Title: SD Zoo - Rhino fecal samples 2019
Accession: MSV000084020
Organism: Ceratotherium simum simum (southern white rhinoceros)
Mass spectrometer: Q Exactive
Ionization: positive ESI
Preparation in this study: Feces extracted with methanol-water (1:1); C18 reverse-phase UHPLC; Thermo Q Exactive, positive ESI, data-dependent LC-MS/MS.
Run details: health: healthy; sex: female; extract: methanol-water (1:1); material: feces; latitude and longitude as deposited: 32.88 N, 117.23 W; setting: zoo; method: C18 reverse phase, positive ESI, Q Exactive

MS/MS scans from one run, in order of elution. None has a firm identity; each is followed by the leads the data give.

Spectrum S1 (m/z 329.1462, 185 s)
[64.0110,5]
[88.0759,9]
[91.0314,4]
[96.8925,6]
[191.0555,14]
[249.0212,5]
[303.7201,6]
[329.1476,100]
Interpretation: Ion formula probably C16H22N2NaO4+. A better scan would help confirm this.

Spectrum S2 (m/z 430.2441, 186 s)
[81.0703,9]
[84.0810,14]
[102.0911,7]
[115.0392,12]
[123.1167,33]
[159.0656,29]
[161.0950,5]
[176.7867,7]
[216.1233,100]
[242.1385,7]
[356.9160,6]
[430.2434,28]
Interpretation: Likely COC(=O)CCC(=O)OCCN1C(C)(C)CC(OC(=O)CCC(=O)OC)CC1(C)C (C21H35NO8, [M+H]+). (p = 0.77).
Peak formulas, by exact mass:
- 81.0703 C6H9+
- 84.0810 C5H10N+ tetrahydropyridinium (piperidine type)
- 102.0911 C5H12NO+
- 115.0392 C5H7O3+
- 123.1167 C9H15+
- 159.0656 C7H11O4+
- 216.1233 C10H18NO4+
- 242.1385 C12H20NO4+
- 430.2434 C21H36NO8+ (precursor)
Structure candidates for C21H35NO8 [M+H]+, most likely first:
- COC(=O)CCC(=O)OCCN1C(C)(C)CC(OC(=O)CCC(=O)OC)CC1(C)C 77%
- something else 23%

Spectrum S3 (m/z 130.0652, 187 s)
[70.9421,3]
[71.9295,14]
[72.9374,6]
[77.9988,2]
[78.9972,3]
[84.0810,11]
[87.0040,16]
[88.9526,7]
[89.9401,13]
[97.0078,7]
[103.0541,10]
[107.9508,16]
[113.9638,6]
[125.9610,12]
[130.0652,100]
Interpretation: Ion formula probably C9H8N+.

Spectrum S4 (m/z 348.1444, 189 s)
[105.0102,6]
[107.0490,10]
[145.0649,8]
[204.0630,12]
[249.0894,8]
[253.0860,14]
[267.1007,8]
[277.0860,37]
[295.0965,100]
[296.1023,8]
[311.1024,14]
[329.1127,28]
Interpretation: Ion C18H22NO6+, likely [M+NH4]+ of C18H18O6; structure open. (p = 0.83).
Peak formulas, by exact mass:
- 107.0490 C7H7O+
- 145.0649 C10H9O+
- 253.0860 C16H13O3+
- 277.0860 C18H13O3+
- 295.0965 C18H15O4+
Structure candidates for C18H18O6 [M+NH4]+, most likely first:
- O=C(O)CCc1ccc(O)c(-c2cc(CCC(=O)O)ccc2O)c1 11%
- something else 89%

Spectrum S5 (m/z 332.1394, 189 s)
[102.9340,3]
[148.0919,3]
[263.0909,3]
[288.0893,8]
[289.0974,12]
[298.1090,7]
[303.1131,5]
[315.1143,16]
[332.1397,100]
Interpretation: Ion C20H18N3O2+, likely [M+H]+ of C20H17N3O2; structure open.

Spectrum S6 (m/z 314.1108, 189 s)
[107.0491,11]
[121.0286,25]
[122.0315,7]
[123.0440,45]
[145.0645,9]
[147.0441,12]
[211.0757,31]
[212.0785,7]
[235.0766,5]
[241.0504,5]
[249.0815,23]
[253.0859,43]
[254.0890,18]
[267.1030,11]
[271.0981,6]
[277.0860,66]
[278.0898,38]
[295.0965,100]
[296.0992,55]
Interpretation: Ion formula probably C18H17O5+. What was isolated is the M+1 isotope of that ion. (p = 0.66)

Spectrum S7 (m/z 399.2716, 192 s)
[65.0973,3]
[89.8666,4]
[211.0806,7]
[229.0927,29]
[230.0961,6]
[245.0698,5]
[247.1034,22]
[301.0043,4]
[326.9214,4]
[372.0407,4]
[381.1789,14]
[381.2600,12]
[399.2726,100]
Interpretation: Ion formula probably C20H40NaO6+.

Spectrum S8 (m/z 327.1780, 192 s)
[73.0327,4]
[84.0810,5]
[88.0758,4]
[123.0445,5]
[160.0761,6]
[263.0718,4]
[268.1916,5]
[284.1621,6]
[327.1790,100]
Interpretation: Ion formula probably C20H24NO3+. What was isolated is the M+1 isotope of that ion. (p = 0.64)

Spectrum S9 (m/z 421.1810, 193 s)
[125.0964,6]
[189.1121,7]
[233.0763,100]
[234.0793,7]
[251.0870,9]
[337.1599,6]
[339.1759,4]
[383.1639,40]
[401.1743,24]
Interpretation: Precursor loses HF to 401.1743. Low-mass fragments fit 125.0964 C8H13O+.

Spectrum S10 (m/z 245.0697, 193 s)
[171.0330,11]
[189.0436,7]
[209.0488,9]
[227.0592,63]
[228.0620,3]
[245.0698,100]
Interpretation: Reads as metal adduct ion. (p = 0.92)

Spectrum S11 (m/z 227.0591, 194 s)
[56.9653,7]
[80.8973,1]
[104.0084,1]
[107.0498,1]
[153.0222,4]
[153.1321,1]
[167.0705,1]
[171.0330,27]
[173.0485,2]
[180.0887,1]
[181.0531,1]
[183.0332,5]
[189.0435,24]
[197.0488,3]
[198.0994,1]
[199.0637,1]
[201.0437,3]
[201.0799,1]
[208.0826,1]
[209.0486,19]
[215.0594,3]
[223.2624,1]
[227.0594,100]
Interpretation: Reads as metal adduct ion. (p = 0.97)

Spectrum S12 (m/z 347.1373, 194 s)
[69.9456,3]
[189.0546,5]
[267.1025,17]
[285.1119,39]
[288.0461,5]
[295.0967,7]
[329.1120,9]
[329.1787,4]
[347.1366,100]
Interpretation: Tentatively O=C(CCc1ccc(O)cc1)NCCc1c[nH]c2ccc(O)cc12 (C19H20N2O3, [M+Na]+). Another ion of the same compound would help confirm this. (p = 0.55).
Peak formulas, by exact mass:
- 189.0546 C11H9O3+
- 267.1025 C17H15O3+
- 285.1119 C18H16NNaO+•
- 347.1366 C19H20N2NaO3+ (precursor)

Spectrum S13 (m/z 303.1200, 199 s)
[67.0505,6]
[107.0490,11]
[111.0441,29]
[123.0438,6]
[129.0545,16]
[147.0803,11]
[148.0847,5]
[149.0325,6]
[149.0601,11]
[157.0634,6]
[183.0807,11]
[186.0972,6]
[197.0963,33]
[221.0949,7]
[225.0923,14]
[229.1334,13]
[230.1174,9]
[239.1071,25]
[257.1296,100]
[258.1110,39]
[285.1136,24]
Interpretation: Low-mass fragments fit 147.0803 C10H11O+, 129.0545 C6H9O3+, 123.0438 C7H7O2+, 111.0441 C6H7O2+, 107.0490 C7H7O+.

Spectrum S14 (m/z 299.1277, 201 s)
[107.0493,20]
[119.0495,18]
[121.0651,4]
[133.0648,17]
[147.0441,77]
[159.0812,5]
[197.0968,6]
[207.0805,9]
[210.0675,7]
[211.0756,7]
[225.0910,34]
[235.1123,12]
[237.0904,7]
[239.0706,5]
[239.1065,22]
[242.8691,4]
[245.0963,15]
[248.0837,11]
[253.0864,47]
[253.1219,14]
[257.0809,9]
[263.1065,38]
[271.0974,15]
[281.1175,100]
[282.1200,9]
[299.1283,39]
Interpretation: Likely Enterolactone, O=C1OCC(Cc2cccc(O)c2)C1Cc1cccc(O)c1 (C18H18O4, [M+H]+). (p = 0.74).
Peak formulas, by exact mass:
- 107.0493 C7H7O+
- 119.0495 C8H7O+
- 121.0651 C8H9O+
- 133.0648 C9H9O+
- 147.0441 C9H7O2+
- 159.0812 C11H11O+
- 197.0968 C14H13O+
- 207.0805 C15H11O+
- 211.0756 C14H11O2+
- 225.0910 C15H13O2+
- 235.1123 C17H15O+
- 237.0904 C16H13O2+
- 239.0706 C15H11O3+
- 239.1065 C16H15O2+
- 245.0963 C18H13O+
- 248.0837 C17H12O2+•
- 253.0864 C16H13O3+
- 253.1219 C17H17O2+
- 257.0809 C15H13O4+
- 263.1065 C18H15O2+
- 271.0974 C16H15O4+
- 281.1175 C18H17O3+
- 299.1283 C18H19O4+ (precursor)
Structure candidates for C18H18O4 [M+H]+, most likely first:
- Enterolactone, O=C1OCC(Cc2cccc(O)c2)C1Cc1cccc(O)c1 74%
- something else 26%

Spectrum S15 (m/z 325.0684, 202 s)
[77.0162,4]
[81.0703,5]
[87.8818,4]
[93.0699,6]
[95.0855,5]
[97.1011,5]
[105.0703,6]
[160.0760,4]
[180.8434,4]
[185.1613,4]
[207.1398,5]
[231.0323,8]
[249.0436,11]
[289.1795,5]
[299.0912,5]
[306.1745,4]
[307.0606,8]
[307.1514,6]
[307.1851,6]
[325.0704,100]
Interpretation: Ion formula probably C16H14NaO6+. A better scan would help confirm this.

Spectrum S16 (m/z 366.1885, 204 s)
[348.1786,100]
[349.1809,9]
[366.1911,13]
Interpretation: Ion formula probably C17H29NNaO6+. Another ion of the same compound would help confirm this. (p = 0.58).
Peak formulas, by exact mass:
- 348.1786 C17H27NNaO5+
- 366.1911 C17H29NNaO6+ (precursor)
